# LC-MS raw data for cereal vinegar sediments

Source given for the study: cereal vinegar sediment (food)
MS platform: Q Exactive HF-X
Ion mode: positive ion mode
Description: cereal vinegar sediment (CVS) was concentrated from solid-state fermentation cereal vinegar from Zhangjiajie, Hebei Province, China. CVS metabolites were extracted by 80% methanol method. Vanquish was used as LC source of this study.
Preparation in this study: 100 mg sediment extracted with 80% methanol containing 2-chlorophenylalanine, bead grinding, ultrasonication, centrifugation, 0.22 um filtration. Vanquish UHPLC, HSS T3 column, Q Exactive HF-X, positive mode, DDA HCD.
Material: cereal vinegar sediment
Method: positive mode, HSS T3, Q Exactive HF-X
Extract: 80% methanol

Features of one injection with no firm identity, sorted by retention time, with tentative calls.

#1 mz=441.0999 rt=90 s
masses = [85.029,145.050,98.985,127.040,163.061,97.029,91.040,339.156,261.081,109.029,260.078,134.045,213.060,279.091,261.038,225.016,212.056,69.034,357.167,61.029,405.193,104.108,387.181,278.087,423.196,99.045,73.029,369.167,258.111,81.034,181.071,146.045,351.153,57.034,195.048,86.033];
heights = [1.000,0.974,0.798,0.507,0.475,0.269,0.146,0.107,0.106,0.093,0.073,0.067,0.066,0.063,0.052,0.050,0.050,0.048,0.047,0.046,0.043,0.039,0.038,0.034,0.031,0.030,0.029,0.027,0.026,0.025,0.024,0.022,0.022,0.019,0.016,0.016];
Ion C12H26O15P+, likely [M+H]+ of C12H25O15P; structure open.
Peak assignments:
61.029 = C2H5O2+
69.034 = C4H5O+
85.029 = C4H5O2+
91.040 = C3H7O3+
97.029 = C5H5O2+
98.985 = H4O4P+
109.029 = C6H5O2+
127.040 = C6H7O3+
145.050 = C6H9O4+
163.061 = C6H11O5+
225.016 = C6H10O7P+
261.038 = C6H14O9P+

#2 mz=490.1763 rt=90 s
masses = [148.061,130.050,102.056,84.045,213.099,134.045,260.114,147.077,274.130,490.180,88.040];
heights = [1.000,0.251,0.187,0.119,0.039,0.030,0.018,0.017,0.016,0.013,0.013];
Likely magnesium adduct ion: MgC17H30N4O11+.

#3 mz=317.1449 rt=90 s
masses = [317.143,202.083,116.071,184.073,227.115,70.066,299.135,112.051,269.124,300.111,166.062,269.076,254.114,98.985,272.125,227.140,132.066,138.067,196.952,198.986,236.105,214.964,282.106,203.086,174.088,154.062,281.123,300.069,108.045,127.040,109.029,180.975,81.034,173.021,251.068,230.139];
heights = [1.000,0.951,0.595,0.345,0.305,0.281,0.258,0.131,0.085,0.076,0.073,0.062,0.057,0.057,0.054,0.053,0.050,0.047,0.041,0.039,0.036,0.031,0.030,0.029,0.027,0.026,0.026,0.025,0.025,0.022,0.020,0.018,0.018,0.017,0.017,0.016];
Precursor loses H2O to 299.135. Low-mass fragments fit 132.066 C5H10NO3+, 116.071 C5H10NO2+, 112.051 C4H6N3O+, 70.066 C4H8N+. Possible markers: 70.066 (proline immonium).

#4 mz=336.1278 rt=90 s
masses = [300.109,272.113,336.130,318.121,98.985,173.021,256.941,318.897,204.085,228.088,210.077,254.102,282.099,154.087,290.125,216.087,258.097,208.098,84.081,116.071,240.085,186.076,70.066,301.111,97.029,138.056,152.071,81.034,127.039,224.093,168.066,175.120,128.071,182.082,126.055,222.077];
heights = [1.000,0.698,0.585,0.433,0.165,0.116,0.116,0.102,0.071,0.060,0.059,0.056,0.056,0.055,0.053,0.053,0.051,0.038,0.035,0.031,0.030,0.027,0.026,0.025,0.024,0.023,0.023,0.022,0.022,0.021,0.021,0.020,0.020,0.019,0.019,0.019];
Likely metal adduct ion.

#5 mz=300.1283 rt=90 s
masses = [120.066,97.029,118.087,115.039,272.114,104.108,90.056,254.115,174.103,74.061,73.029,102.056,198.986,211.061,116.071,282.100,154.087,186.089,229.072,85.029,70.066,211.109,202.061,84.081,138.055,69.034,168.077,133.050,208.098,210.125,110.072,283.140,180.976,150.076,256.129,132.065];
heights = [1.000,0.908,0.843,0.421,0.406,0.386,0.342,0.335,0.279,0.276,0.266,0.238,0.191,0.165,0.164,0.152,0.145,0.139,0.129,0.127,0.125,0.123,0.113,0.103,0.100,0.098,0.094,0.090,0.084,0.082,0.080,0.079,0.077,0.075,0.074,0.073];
Best ion formula, uncertain: C10H22NO9+. Another ion of the same compound would help confirm this.
Peak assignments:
69.034 = C4H5O+
70.066 = C4H8N+
73.029 = C3H5O2+
74.061 = C3H8NO+
84.081 = C5H10N+
85.029 = C4H5O2+
90.056 = C3H8NO2+
97.029 = C5H5O2+
102.056 = C4H8NO2+
104.108 = C5H14NO+
115.039 = C5H7O3+
116.071 = C5H10NO2+
118.087 = C5H12NO2+
120.066 = C4H10NO3+
132.065 = C5H10NO3+
133.050 = C5H9O4+
138.055 = C7H8NO2+
150.076 = C5H12NO4+
154.087 = C8H12NO2+
211.061 = C10H11O5+ (H11NO4 lost)
229.072 = C10H13O6+ (H9NO3 lost)

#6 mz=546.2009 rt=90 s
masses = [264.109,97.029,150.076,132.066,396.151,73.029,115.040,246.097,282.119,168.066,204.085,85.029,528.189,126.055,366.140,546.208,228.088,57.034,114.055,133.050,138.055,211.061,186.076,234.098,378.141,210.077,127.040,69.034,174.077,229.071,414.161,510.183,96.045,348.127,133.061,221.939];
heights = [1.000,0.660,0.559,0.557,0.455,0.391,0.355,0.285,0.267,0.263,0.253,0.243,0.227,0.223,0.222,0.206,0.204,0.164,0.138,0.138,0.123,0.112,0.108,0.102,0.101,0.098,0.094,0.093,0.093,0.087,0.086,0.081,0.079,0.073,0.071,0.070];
Ranked ion formulas (unconfirmed): C20H36NO16+, score 0.66; C24H36NO11S+, score 0.13. Top candidate: [M+H]+ of C20H35NO16. Under C20H36NO16+: assigned ions: 510.183 C20H32NO14+, 396.151 C15H26NO11+, 378.141 C15H24NO10+, 366.140 C14H24NO10+, 282.119 C10H20NO8+, 264.109 C10H18NO7+, 246.097 C10H16NO6+, 234.098 C9H16NO6+, 229.071 C10H13O6+, 228.088 C10H14NO5+, 211.061 C10H11O5+, 210.077 C10H12NO4+, 186.076 C8H12NO4+, 174.077 C7H12NO4+, 168.066 C8H10NO3+, 150.076 C5H12NO4+, 138.055 C7H8NO2+, 133.050 C5H9O4+, 132.066 C5H10NO3+, 127.040 C6H7O3+, 126.055 C6H8NO2+, 115.040 C5H7O3+, 114.055 C5H8NO2+, 97.029 C5H5O2+, 96.045 C5H6NO+, 85.029 C4H5O2+, 73.029 C3H5O2+, 69.034 C4H5O+, 57.034 C3H5O+. Precursor loses C6H12O6 to 366.140.

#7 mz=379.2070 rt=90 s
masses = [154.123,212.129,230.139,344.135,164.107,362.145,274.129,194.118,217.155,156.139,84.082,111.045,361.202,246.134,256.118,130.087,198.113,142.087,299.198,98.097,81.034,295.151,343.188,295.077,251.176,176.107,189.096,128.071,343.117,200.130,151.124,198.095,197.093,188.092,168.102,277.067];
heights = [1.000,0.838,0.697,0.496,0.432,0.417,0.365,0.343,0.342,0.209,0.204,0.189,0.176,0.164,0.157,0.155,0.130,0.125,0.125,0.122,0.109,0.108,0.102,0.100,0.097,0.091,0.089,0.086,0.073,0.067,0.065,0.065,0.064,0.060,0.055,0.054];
Ion C16H31N2O8+, likely [M+H]+ of C16H30N2O8; structure open.
Peak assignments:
81.034 = C5H5O+
84.082 = C5H10N+
98.097 = C6H12N+
111.045 = C6H7O2+
128.071 = C6H10NO2+
130.087 = C6H12NO2+
142.087 = C7H12NO2+
151.124 = C9H15N2+
154.123 = C9H16NO+
156.139 = C9H18NO+
164.107 = C10H14NO+
168.102 = C9H14NO2+
176.107 = C11H14NO+
188.092 = C8H14NO4+
194.118 = C11H16NO2+
197.093 = C9H13N2O3+
198.113 = C10H16NO3+
200.130 = C10H18NO3+
212.129 = C11H18NO3+
217.155 = C10H21N2O3+
230.139 = C11H20NO4+
246.134 = C11H20NO5+
251.176 = C14H23N2O2+
274.129 = C12H20NO6+
295.151 = C11H23N2O7+ (C5H8O lost)
299.198 = C15H27N2O4+ (CH4O4 lost)
343.188 = C16H27N2O6+ (2 H2O lost)

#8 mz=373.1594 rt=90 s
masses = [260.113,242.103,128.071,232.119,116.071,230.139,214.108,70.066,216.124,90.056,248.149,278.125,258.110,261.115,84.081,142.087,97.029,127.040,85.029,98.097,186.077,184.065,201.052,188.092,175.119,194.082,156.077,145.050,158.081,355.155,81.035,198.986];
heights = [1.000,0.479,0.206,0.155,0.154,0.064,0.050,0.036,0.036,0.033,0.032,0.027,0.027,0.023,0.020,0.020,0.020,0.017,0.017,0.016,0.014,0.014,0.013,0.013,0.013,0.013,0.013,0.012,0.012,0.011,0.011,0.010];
Ranked ion formulas (unconfirmed): C16H25N2O8+, score 0.12. Low-mass fragments fit 128.071 C6H10NO2+, 116.071 C5H10NO2+.

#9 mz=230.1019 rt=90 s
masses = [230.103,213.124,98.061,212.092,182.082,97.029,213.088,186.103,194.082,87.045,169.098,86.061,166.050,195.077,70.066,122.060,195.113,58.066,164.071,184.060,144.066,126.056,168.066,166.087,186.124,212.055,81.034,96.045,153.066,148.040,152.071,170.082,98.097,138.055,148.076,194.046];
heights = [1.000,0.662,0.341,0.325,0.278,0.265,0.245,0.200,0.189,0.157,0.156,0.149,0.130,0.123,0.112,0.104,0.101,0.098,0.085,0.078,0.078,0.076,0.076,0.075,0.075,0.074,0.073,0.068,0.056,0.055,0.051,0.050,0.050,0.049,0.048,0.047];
Best ion formula, uncertain: C10H16NO5+.
Peak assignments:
58.066 = C3H8N+
70.066 = C4H8N+
81.034 = C5H5O+
86.061 = C4H8NO+
87.045 = C4H7O2+
96.045 = C5H6NO+
97.029 = C5H5O2+
98.061 = C5H8NO+
98.097 = C6H12N+
122.060 = C7H8NO+
126.056 = C6H8NO2+
138.055 = C7H8NO2+ (C3H8O3 lost)
144.066 = C6H10NO3+ (C4H6O2 lost)
148.040 = C8H6NO2+ (C2H10O3 lost)
148.076 = C9H10NO+ (CH6O4 lost)
152.071 = C8H10NO2+ (C2H6O3 lost)
164.071 = C9H10NO2+ (CH6O3 lost)
166.050 = C8H8NO3+ (C2H8O2 lost)
166.087 = C9H12NO2+ (CH2O2 + H2O lost)
168.066 = C8H10NO3+ (C2H6O2 lost)
170.082 = C8H12NO3+ (C2H4O2 lost)
182.082 = C9H12NO3+ (CH4O2 lost)
194.082 = C10H12NO3+ (2 H2O lost)
212.092 = C10H14NO4+ (H2O lost)
230.103 = C10H16NO5+ (precursor)

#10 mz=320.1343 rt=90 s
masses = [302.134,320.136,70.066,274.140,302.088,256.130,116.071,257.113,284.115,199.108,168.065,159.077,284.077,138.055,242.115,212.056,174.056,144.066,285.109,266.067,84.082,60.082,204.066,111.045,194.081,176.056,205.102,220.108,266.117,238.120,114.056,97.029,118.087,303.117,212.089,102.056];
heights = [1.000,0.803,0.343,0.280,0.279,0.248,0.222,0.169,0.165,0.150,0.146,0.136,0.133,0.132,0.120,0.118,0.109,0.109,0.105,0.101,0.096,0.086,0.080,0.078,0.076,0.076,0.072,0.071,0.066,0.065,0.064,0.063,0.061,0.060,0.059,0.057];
Best ion formula, uncertain: C13H22NO8+. Another ion of the same compound would help confirm this.

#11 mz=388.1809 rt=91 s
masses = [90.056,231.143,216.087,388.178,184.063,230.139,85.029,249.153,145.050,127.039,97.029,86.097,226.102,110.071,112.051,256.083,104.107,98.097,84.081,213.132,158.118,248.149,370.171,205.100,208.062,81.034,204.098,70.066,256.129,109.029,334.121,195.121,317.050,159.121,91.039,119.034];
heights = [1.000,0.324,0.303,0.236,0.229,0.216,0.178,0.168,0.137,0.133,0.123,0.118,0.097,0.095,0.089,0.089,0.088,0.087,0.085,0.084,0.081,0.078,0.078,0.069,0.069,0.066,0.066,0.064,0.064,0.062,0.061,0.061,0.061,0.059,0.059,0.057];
Low-mass fragments fit 158.118 C8H16NO2+, 119.034 C4H7O4+, 112.051 C4H6N3O+, 110.071 C5H8N3+, 109.029 C6H5O2+, 104.107 C5H14NO+, 98.097 C6H12N+, 97.029 C5H5O2+, 91.039 C3H7O3+, 90.056 C3H8NO2+, 86.097 C5H12N+, 85.029 C4H5O2+, 84.081 C5H10N+, 81.034 C5H5O+, 70.066 C4H8N+.

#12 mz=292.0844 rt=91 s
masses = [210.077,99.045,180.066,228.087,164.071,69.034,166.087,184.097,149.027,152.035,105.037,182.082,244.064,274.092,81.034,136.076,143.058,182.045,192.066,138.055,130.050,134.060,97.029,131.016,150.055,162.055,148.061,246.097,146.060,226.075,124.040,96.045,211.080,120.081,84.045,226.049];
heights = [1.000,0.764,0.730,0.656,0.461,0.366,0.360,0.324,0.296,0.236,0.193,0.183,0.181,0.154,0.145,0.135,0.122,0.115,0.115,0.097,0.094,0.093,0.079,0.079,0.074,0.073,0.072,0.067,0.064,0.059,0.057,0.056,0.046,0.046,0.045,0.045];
Ranked ion formulas (unconfirmed): C11H18NO6S+, score 0.76. Top candidate: [M+H]+ of C11H17NO6S. Under C11H18NO6S+: main product ions: 244.064 C10H14NO4S+, 228.087 C10H14NO5+, 226.075 C7H16NO5S+, 210.077 C10H12NO4+, 192.066 C10H10NO3+, 184.097 C9H14NO3+, 182.082 C9H12NO3+, 182.045 C8H8NO4+, 180.066 C9H10NO3+, 166.087 C9H12NO2+, 164.071 C9H10NO2+, 162.055 C9H8NO2+, 152.035 C7H6NO3+, 150.055 C8H8NO2+, 149.027 C5H9O3S+, 148.061 C5H10NO4+, 146.060 C9H8NO+, 138.055 C7H8NO2+, 136.076 C8H10NO+, 134.060 C8H8NO+, 131.016 C5H7O2S+, 130.050 C5H8NO3+, 124.040 C6H6NO2+, 120.081 C8H10N+, 105.037 C4H9OS+, 99.045 C5H7O2+, 97.029 C5H5O2+, 96.045 C5H6NO+, 84.045 C4H6NO+, 81.034 C5H5O+, 69.034 C4H5O+.

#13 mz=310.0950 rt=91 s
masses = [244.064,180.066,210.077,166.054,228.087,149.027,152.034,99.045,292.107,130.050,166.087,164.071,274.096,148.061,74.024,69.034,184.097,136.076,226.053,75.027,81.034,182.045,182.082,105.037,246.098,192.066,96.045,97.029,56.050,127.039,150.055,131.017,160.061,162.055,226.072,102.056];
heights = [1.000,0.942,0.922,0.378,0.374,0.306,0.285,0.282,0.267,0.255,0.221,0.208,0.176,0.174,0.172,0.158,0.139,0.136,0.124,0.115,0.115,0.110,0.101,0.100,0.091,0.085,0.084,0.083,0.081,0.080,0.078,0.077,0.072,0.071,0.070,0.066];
Best ion formula, uncertain: C11H20NO7S+. Another ion of the same compound would help confirm this.
Peak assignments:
56.050 = C3H6N+
69.034 = C4H5O+
74.024 = C2H4NO2+
75.027 = C3H7S+
81.034 = C5H5O+
96.045 = C5H6NO+
97.029 = C5H5O2+
99.045 = C5H7O2+
102.056 = C4H8NO2+
105.037 = C4H9OS+
127.039 = C6H7O3+
130.050 = C5H8NO3+
131.017 = C5H7O2S+
136.076 = C8H10NO+
148.061 = C5H10NO4+
149.027 = C5H9O3S+
150.055 = C8H8NO2+
152.034 = C7H6NO3+
160.061 = C6H10NO4+
162.055 = C9H8NO2+
164.071 = C9H10NO2+
166.054 = C5H12NO3S+
166.087 = C9H12NO2+
180.066 = C9H10NO3+
182.045 = C8H8NO4+
182.082 = C9H12NO3+
184.097 = C9H14NO3+
192.066 = C10H10NO3+
210.077 = C10H12NO4+
226.072 = C10H12NO5+ (CH8O2S lost)
228.087 = C10H14NO5+ (CH6O2S lost)
244.064 = C10H14NO4S+ (CH6O3 lost)
246.098 = C10H16NO6+ (CH4OS lost)

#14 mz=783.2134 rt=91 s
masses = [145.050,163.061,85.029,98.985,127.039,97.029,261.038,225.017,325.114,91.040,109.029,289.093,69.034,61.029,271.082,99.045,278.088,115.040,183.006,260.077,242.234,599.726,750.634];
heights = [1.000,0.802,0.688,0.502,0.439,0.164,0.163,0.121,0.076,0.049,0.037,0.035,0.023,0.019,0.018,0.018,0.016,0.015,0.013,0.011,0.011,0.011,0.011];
Low-mass fragments fit 127.039 C6H7O3+, 97.029 C5H5O2+, 85.029 C4H5O2+.

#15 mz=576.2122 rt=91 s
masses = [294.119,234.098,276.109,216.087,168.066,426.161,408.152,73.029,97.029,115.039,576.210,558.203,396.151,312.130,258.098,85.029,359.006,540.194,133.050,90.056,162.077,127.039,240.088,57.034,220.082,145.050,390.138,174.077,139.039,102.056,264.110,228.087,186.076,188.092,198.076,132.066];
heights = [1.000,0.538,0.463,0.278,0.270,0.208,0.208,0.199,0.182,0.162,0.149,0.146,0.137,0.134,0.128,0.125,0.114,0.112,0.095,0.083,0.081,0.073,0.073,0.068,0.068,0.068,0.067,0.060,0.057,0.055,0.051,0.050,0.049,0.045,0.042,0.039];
Ion C21H38NO17+, likely [M+H]+ of C21H37NO17; structure open.
Peak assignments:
57.034 = C3H5O+
73.029 = C3H5O2+
85.029 = C4H5O2+
90.056 = C3H8NO2+
97.029 = C5H5O2+
102.056 = C4H8NO2+
115.039 = C5H7O3+
127.039 = C6H7O3+
133.050 = C5H9O4+
139.039 = C7H7O3+
145.050 = C6H9O4+
162.077 = C6H12NO4+
168.066 = C8H10NO3+
174.077 = C7H12NO4+
188.092 = C8H14NO4+
198.076 = C9H12NO4+
216.087 = C9H14NO5+
220.082 = C8H14NO6+
228.087 = C10H14NO5+
234.098 = C9H16NO6+
240.088 = C11H14NO5+
258.098 = C11H16NO6+
276.109 = C11H18NO7+
294.119 = C11H20NO8+
312.130 = C11H22NO9+
396.151 = C15H26NO11+
408.152 = C16H26NO11+
426.161 = C16H28NO12+
540.194 = C21H34NO15+ (2 H2O lost)
558.203 = C21H36NO16+ (H2O lost)
576.210 = C21H38NO17+ (precursor)
